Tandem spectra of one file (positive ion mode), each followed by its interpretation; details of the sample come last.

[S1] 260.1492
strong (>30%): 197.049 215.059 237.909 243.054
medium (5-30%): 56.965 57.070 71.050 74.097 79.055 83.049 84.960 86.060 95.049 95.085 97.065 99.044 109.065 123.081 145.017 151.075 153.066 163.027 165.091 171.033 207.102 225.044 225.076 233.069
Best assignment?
Best ion formula, uncertain: C12H22NO5+. This scan alone may not settle the call. Much of the strong signal is not assigned to this ion. RT 73 s.

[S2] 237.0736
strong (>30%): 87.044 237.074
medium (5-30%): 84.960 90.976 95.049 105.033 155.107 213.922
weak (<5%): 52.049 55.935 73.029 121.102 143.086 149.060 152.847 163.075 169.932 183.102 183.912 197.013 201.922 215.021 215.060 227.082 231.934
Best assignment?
Best ion formula, uncertain: C10H14NaO5+. This scan alone may not settle the call. RT 72 s.

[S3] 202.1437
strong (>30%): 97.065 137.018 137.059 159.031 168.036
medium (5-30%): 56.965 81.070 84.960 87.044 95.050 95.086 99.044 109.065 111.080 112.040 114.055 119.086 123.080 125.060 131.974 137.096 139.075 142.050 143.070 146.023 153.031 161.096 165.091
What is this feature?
Likely formula C10H16O3 ([M+NH4]+, ion C10H20NO3+). Much of the strong signal is not assigned to this ion. RT 75 s.

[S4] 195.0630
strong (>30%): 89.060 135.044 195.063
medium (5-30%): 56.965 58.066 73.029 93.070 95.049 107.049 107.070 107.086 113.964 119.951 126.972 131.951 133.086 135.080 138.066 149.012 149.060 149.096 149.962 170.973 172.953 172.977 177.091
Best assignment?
Best ion formula, uncertain: C8H12NaO4+. RT 74 s.
Peak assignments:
- 73.029 = C3H5O2+
- 89.060 = C4H9O2+
- 93.070 = C7H9+
- 95.049 = C6H7O+
- 107.049 = C7H7O+ loss of CH5NaO3
- 107.070 = C4H11O3+ loss of C4HNaO
- 135.044 = C8H7O2+ loss of H5NaO2
- 195.063 = precursor

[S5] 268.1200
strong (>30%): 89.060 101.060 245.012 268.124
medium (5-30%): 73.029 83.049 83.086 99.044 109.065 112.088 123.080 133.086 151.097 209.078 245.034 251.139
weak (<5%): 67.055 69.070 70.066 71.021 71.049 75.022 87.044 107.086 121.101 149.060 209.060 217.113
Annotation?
Low-mass fragments fit 121.101 C9H13+, 109.065 C7H9O+, 107.086 C8H11+, 89.060 C4H9O2+, 87.044 C4H7O2+, 83.086 C6H11+, 73.029 C3H5O2+, 71.049 C4H7O+, 70.066 C4H8N+, 69.070 C5H9+, 67.055 C5H7+. Commonly read as 89.060 (polyethylene glycol unit), though other structures fit. RT 74 s.

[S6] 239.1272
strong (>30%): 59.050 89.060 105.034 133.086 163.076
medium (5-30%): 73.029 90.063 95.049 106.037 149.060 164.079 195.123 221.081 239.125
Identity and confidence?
Likely formula C13H18O4 ([M+H]+, ion C13H19O4+). RT 71 s.
Peak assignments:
- 59.050 = C3H7O+
- 73.029 = C3H5O2+
- 89.060 = C4H9O2+
- 95.049 = C6H7O+
- 105.034 = C7H5O+
- 133.086 = C6H13O3+
- 149.060 = C9H9O2+ loss of C4H10O2
- 163.076 = C10H11O2+ loss of C3H8O2
- 239.125 = precursor
Chance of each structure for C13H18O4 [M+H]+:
- 2-[2-(2-methoxyethoxy)ethoxy]-1-phenylethanone, COCCOCCOCC(=O)c1ccccc1, p=0.14
- 1-(2-hydroxypropoxy)propan-2-yl benzoate, CC(O)COCC(C)OC(=O)c1ccccc1, p=0.09
- something else, p=0.77

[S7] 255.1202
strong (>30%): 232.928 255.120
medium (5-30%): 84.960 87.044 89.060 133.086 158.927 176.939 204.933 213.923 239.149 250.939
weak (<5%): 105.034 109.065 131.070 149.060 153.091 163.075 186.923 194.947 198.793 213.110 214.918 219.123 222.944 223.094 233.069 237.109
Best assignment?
Best ion formula, uncertain: C11H20NaO5+. This scan alone may not settle the call. RT 72 s.

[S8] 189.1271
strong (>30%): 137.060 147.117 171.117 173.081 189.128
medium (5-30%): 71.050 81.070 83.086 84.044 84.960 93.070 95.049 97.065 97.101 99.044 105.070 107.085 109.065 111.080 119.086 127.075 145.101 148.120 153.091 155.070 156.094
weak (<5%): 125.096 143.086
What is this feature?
Best ion formula, uncertain: C13H17O+. RT 71 s.
Peak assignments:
- 71.050 = C4H7O+
- 81.070 = C6H9+
- 83.086 = C6H11+
- 93.070 = C7H9+ loss of C6H8O
- 95.049 = C6H7O+ loss of C7H10
- 97.065 = C6H9O+ loss of C7H8
- 97.101 = C7H13+ loss of C6H4O
- 105.070 = C8H9+ loss of C5H8O
- 107.085 = C8H11+ loss of C5H6O
- 109.065 = C7H9O+ loss of C6H8
- 111.080 = C7H11O+ loss of C6H6
- 119.086 = C9H11+ loss of C4H6O
- 125.096 = C8H13O+ loss of C5H4
- 143.086 = C11H11+ loss of C2H6O
- 145.101 = C11H13+ loss of C2H4O
- 147.117 = C11H15+ loss of C2H2O
- 156.094 = C12H12+•
- 171.117 = C13H15+ loss of H2O
- 189.128 = precursor

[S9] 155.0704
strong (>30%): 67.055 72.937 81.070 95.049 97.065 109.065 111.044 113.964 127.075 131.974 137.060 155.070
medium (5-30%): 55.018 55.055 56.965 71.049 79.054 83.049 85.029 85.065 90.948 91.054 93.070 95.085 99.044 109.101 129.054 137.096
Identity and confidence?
Composition C8H11O3+; not identified further. RT 75 s.
Peak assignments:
- 55.018 = C3H3O+
- 55.055 = C4H7+
- 67.055 = C5H7+ loss of C3H4O3
- 71.049 = C4H7O+ loss of C4H4O2
- 79.054 = C6H7+ loss of C2H4O3
- 81.070 = C6H9+ loss of C2H2O3
- 83.049 = C5H7O+ loss of C3H4O2
- 85.029 = C4H5O2+ loss of C4H6O
- 85.065 = C5H9O+ loss of C3H2O2
- 91.054 = C7H7+ loss of CH2O2 + H2O
- 93.070 = C7H9+ loss of CH2O3
- 95.049 = C6H7O+ loss of C2H4O2
- 97.065 = C6H9O+ loss of C2H2O2
- 99.044 = C5H7O2+ loss of C3H4O
- 109.065 = C7H9O+ loss of CH2O2
- 111.044 = C6H7O2+ loss of C2H4O
- 127.075 = C7H11O2+ loss of CO
- 129.054 = C6H9O3+ loss of C2H2
- 137.060 = C8H9O2+ loss of H2O
- 155.070 = precursor

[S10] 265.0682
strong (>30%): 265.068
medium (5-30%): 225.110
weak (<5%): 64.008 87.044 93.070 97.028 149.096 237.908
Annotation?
Best ion formula, uncertain: C11H14NaO6+. This scan alone may not settle the call. RT 72 s.

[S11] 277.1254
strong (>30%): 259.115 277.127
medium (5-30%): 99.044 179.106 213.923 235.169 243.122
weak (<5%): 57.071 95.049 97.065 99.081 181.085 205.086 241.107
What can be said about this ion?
Best ion formula, uncertain: C10H22NaO7+. This scan alone may not settle the call. RT 70 s.
Peak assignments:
- 57.071 = C4H9+
- 95.049 = C6H7O+
- 97.065 = C6H9O+
- 99.044 = C5H7O2+
- 99.081 = C6H11O+
- 181.085 = C10H13O3+ loss of H9NaO4
- 259.115 = C10H20NaO6+ loss of H2O
- 277.127 = precursor

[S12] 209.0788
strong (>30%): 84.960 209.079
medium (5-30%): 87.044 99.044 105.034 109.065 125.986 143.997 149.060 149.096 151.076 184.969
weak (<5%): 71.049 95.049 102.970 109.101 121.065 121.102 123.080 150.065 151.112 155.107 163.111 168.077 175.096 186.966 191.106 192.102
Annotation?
Composition C9H14NaO4+; not identified further. This ion alone may not settle the call. RT 73 s.

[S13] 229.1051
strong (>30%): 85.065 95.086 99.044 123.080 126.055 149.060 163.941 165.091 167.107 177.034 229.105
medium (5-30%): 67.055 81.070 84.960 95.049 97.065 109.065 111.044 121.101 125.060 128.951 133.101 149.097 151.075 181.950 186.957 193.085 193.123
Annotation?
Neutral losses: 2 H2O to 193.085. Low-mass fragments fit 121.101 C9H13+, 67.055 C5H7+. RT 70 s.

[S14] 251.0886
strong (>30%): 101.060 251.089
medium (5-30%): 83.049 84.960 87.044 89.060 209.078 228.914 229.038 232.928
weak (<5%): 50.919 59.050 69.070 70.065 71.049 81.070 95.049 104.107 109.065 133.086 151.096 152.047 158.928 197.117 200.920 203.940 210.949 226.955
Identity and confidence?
Likely formula C11H16O5 ([M+Na]+, ion C11H16NaO5+). This scan alone may not settle the call. RT 70 s.
Peak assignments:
- 59.050 = C3H7O+
- 69.070 = C5H9+
- 71.049 = C4H7O+
- 81.070 = C6H9+
- 83.049 = C5H7O+
- 87.044 = C4H7O2+
- 89.060 = C4H9O2+
- 95.049 = C6H7O+
- 101.060 = C5H9O2+
- 109.065 = C7H9O+
- 133.086 = C6H13O3+
- 209.078 = C9H14NaO4+ loss of C2H2O
- 251.089 = precursor

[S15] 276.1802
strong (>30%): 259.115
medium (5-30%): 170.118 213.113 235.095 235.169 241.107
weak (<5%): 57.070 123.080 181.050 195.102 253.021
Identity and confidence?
Best ion formula, uncertain: C13H26NO5+. This ion alone may not settle the call. Much of the strong signal is not assigned to this ion. RT 75 s.

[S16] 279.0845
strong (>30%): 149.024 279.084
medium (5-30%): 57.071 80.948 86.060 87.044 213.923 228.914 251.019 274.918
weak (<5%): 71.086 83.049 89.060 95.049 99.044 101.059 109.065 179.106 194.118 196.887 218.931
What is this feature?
Likely formula C12H16O6 ([M+Na]+, ion C12H16NaO6+). This scan alone may not settle the call. RT 75 s.
Peak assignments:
- 57.071 = C4H9+
- 71.086 = C5H11+
- 83.049 = C5H7O+
- 87.044 = C4H7O2+
- 89.060 = C4H9O2+
- 95.049 = C6H7O+
- 99.044 = C5H7O2+
- 101.059 = C5H9O2+
- 109.065 = C7H9O+
- 149.024 = C8H5O3+
- 279.084 = precursor

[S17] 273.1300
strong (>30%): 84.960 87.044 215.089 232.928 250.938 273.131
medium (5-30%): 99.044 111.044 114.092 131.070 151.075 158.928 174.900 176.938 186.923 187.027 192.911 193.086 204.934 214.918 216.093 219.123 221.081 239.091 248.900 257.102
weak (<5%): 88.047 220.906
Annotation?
Best ion formula, uncertain: C11H22NaO6+. RT 71 s.

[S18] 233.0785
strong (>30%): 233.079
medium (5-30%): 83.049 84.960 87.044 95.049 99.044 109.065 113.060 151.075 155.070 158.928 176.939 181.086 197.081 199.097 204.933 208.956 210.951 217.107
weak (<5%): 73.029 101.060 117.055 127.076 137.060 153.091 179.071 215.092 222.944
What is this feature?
Likely formula C11H14O4 ([M+Na]+, ion C11H14NaO4+). RT 74 s.
Peak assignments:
- 73.029 = C3H5O2+
- 83.049 = C5H7O+
- 87.044 = C4H7O2+
- 95.049 = C6H7O+
- 99.044 = C5H7O2+
- 101.060 = C5H9O2+
- 109.065 = C7H9O+
- 113.060 = C6H9O2+
- 117.055 = C5H9O3+
- 127.076 = C7H11O2+
- 137.060 = C8H9O2+ loss of C3H5NaO2
- 151.075 = C9H11O2+ loss of C2H3NaO2
- 153.091 = C9H13O2+ loss of C2HNaO2
- 155.070 = C8H11O3+ loss of C3H3NaO
- 179.071 = C10H11O3+ loss of CH3NaO
- 181.086 = C10H13O3+ loss of CHNaO
- 197.081 = C10H13O4+ loss of CHNa
- 233.079 = precursor

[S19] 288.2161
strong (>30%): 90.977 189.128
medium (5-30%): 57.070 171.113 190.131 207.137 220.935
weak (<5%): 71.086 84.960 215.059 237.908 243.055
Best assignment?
Best ion formula, uncertain: C15H30NO4+. This scan alone may not settle the call. Much of the strong signal is not assigned to this ion. RT 73 s.

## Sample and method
Organism: Homo sapiens
Acquired on: Q Exactive
Study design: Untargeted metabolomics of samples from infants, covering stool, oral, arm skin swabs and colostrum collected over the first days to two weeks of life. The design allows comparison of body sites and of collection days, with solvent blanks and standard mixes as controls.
Time: day 2
Method: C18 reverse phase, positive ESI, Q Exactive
Material: oral cavity swab
Extract: ethanol-water (9:1)
